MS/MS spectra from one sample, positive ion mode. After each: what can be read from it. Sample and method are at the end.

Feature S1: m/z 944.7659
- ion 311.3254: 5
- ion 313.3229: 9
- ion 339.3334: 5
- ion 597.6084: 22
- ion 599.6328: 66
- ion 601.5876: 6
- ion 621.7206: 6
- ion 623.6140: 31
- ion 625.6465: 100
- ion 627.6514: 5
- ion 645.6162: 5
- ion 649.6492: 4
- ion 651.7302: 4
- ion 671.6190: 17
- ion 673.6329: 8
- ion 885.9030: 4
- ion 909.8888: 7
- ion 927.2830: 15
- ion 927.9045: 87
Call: Ion formula probably C61H102NO6+. Estimated probability 0.88. Observed at 68.6 min.
Assigned peaks: m/z 601.5876 C41H77O2+; m/z 623.6140 C44H79O+; m/z 625.6465 C41H85O3+; m/z 645.6162 C43H81O3+; m/z 649.6492 C43H85O3+; m/z 671.6190 C41H83O6+; m/z 673.6329 C41H85O6+

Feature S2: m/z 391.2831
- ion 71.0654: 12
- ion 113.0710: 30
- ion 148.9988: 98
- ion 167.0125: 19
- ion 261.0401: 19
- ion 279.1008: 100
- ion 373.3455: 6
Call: Ion formula probably C24H39O4+. A better scan would help confirm this. Much of the strong signal is not assigned to this ion. Observed at 68.6 min.

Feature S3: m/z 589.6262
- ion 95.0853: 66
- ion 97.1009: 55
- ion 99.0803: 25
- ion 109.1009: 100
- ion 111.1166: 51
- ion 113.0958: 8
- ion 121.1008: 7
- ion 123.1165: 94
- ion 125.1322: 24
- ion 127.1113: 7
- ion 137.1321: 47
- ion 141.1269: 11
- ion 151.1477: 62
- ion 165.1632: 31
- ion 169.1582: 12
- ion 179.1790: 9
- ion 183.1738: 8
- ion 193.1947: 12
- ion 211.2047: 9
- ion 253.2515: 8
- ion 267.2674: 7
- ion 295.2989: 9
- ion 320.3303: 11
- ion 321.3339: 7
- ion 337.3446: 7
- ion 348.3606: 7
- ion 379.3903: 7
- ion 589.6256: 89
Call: Ion formula probably C41H81O+. Estimated probability 0.52. Observed at 68.6 min.
Assigned peaks: m/z 95.0853 C7H11+; m/z 97.1009 C7H13+; m/z 99.0803 C6H11O+; m/z 109.1009 C8H13+; m/z 111.1166 C8H15+; m/z 113.0958 C7H13O+; m/z 121.1008 C9H13+; m/z 123.1165 C9H15+; m/z 125.1322 C9H17+; m/z 127.1113 C8H15O+; m/z 137.1321 C10H17+; m/z 141.1269 C9H17O+; m/z 151.1477 C11H19+; m/z 165.1632 C12H21+; m/z 169.1582 C11H21O+; m/z 179.1790 C13H23+; m/z 183.1738 C12H23O+; m/z 193.1947 C14H25+; m/z 211.2047 C14H27O+; m/z 253.2515 C17H33O+; m/z 267.2674 C18H35O+; m/z 295.2989 C20H39O+; m/z 337.3446 C23H45O+; m/z 379.3903 C26H51O+; m/z 589.6256 C41H81O+ (precursor)

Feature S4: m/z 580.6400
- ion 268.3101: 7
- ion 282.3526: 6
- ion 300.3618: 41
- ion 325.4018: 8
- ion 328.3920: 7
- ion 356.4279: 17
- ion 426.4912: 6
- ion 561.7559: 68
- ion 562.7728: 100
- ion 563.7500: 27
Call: Ion formula probably C39H82NO+. A better scan would help confirm this. Observed at 68.6 min.

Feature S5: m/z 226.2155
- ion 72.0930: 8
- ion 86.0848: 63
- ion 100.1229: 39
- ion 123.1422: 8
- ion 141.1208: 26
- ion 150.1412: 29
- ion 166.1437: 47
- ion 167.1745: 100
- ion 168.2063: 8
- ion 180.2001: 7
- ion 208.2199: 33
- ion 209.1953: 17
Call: Ion formula probably C14H28NO+. A better scan would help confirm this. Much of the strong signal is not assigned to this ion. Observed at 68.7 min.

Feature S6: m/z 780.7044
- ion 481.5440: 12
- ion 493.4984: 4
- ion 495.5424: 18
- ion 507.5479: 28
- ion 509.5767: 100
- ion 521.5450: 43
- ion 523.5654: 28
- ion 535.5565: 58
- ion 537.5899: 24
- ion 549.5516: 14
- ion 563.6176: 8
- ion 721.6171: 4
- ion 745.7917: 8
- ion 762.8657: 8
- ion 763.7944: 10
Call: Ion formula C48H94NO6+; adduct and structure open. A better scan would help confirm this. Observed at 68.8 min.

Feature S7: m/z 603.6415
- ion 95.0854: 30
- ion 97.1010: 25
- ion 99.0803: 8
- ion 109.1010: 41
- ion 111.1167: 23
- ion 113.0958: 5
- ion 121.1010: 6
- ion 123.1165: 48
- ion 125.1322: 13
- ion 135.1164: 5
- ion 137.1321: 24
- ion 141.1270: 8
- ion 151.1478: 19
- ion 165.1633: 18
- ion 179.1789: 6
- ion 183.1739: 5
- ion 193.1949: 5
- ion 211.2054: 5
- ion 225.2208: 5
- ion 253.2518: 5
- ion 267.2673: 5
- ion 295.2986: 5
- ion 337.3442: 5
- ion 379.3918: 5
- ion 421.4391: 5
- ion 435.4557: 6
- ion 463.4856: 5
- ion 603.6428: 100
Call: Ion formula probably C42H83O+. Estimated probability 0.74. Observed at 68.8 min.
Assigned peaks: m/z 95.0854 C7H11+; m/z 97.1010 C7H13+; m/z 99.0803 C6H11O+; m/z 109.1010 C8H13+; m/z 111.1167 C8H15+; m/z 113.0958 C7H13O+; m/z 121.1010 C9H13+; m/z 123.1165 C9H15+; m/z 125.1322 C9H17+; m/z 135.1164 C10H15+; m/z 137.1321 C10H17+; m/z 141.1270 C9H17O+; m/z 151.1478 C11H19+; m/z 165.1633 C12H21+; m/z 179.1789 C13H23+; m/z 183.1739 C12H23O+; m/z 193.1949 C14H25+; m/z 211.2054 C14H27O+; m/z 225.2208 C15H29O+; m/z 253.2518 C17H33O+; m/z 267.2673 C18H35O+; m/z 295.2986 C20H39O+; m/z 337.3442 C23H45O+; m/z 379.3918 C26H51O+; m/z 421.4391 C29H57O+; m/z 435.4557 C30H59O+; m/z 463.4856 C32H63O+; m/z 603.6428 C42H83O+ (precursor)

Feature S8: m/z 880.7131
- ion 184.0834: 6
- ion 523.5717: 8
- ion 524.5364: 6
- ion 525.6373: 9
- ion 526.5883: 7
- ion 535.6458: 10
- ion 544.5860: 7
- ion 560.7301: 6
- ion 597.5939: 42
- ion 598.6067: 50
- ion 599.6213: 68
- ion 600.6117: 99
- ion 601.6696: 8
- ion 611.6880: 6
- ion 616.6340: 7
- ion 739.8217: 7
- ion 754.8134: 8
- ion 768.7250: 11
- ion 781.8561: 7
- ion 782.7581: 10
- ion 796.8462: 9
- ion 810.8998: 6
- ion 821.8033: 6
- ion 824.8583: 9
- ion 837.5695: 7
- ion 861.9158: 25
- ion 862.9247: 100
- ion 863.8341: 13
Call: Ion formula C52H99NO7P+; adduct and structure open. A better scan would help confirm this. Observed at 68.8 min.

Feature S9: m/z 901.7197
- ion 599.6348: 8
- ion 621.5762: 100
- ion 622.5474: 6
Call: Ion formula probably C57H98NaO6+. Observed at 68.9 min.

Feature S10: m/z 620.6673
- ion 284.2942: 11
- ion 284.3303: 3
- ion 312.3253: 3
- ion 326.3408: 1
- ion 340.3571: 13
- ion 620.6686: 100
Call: Ion formula probably C42H86NO+. Estimated probability 0.67. Observed at 69.0 min.
Assigned peaks: m/z 284.2942 C18H38NO+; m/z 284.3303 C19H42N+; m/z 312.3253 C20H42NO+; m/z 326.3408 C21H44NO+; m/z 340.3571 C22H46NO+; m/z 620.6686 C42H86NO+ (precursor)
Structure candidates for C42H85NO [M+H]+, most likely first: N-icosyldocosanamide, CCCCCCCCCCCCCCCCCCCCCC(=O)NCCCCCCCCCCCCCCCCCCCC (30%); N-docosylicosanamide, CCCCCCCCCCCCCCCCCCCCCCNC(=O)CCCCCCCCCCCCCCCCCCC (12%); N-tetracosyloctadecanamide, CCCCCCCCCCCCCCCCCCCCCCCCNC(=O)CCCCCCCCCCCCCCCCC (6%); none of these (52%)

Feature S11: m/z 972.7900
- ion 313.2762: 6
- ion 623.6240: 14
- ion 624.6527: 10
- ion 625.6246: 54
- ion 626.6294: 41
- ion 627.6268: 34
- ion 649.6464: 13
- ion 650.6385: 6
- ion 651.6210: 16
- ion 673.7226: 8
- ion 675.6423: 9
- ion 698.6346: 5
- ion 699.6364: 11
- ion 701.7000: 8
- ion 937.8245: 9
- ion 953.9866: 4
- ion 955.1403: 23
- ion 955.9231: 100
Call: Ion formula probably C63H106NO6+. A better scan would help confirm this. Observed at 69.0 min.

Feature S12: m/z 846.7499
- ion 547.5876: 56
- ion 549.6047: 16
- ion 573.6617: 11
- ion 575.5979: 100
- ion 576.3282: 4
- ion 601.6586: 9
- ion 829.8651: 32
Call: Ion formula C53H100NO6+; adduct and structure open. A better scan would help confirm this. Observed at 69.3 min.

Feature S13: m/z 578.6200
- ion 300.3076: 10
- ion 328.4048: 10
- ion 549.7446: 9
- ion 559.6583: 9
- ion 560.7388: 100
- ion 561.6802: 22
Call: Reads as inorganic or metal-containing ion. Estimated probability 0.65. Observed at 69.3 min.

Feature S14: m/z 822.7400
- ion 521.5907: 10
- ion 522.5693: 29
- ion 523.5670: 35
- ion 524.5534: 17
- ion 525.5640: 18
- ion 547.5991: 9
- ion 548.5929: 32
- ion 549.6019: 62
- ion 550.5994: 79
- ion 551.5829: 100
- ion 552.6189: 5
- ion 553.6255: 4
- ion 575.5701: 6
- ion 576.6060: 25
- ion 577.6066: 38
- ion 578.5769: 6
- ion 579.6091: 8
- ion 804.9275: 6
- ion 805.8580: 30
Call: Ion formula probably C51H98NO6+. The selected precursor is its M+2 isotope peak. Observed at 69.4 min.

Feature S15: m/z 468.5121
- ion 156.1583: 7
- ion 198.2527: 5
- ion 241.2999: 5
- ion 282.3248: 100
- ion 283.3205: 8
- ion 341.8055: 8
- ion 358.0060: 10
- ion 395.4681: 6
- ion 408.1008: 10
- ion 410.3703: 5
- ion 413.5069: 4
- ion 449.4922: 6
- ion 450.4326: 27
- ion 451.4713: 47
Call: Ion formula C31H66NO+; adduct and structure open. A better scan would help confirm this. Much of the strong signal is not assigned to this ion. Observed at 69.5 min.

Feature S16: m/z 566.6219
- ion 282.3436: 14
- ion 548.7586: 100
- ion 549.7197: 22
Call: Ion formula C38H80NO+; adduct and structure open. A better scan would help confirm this. Observed at 69.5 min.

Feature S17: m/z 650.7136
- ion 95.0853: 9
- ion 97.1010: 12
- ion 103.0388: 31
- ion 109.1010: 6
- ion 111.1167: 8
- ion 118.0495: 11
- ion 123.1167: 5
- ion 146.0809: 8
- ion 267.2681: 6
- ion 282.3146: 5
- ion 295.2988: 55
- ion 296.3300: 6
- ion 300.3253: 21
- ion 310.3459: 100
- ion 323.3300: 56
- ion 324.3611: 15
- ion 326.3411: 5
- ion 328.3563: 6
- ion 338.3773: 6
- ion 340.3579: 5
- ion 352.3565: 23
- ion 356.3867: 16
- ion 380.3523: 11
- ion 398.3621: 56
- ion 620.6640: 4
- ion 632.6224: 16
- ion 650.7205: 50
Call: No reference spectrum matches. No confident formula. By mass alone: 146.0809 C6H12NO3+, 118.0495 C4H8NO3+, 111.1167 C8H15+, 109.1010 C8H13+, 103.0388 C4H7O3+, 97.1010 C7H13+, 95.0853 C7H11+. Observed at 69.6 min.

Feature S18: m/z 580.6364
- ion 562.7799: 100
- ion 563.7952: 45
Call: Reads as inorganic or metal-containing ion. Estimated probability 0.80. Observed at 69.7 min.

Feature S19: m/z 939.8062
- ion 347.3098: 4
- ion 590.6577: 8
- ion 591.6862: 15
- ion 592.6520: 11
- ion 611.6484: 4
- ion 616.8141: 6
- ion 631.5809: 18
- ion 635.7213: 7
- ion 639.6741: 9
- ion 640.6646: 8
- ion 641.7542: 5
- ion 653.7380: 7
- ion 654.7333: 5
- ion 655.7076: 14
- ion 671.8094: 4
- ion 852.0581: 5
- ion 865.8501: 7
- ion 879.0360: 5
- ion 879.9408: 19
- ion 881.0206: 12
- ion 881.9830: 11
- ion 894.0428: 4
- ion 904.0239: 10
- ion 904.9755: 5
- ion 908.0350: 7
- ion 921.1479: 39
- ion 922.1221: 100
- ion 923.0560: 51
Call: Ion formula probably C59H107N2O6+. This ion alone may not settle the call. Observed at 69.7 min.

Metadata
Source: Homo sapiens
Instrument: LTQ Orbitrap Velos
Preparation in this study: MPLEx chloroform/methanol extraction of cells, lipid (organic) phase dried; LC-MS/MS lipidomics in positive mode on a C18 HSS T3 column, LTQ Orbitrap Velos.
This injection: method: lipidomics LC-MS/MS, HSST3 column, positive mode; time: 0 h; treatment: mock infection (control); material: primary lung fibroblasts
Data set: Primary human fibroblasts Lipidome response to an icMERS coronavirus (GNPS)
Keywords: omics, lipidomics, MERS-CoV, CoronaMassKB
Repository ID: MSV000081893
